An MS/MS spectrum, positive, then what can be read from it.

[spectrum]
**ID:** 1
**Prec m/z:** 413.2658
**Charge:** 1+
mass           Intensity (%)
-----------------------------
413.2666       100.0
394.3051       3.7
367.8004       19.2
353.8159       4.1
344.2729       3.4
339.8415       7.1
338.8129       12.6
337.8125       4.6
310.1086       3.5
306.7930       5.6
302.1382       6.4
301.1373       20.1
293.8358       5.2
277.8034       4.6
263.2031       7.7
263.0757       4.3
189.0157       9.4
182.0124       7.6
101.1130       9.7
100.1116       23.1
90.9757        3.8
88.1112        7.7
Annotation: Fragments with one fitting formula: 100.1116 C6H14N+, 88.1112 C5H14N+. Formula: undetermined. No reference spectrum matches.

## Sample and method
Organism or sample type: Homo sapiens
Acquired on: 6545 Q-TOF LC/MS
Title: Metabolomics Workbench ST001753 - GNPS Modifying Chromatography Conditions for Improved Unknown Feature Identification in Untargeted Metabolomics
Keywords: GNPS
MassIVE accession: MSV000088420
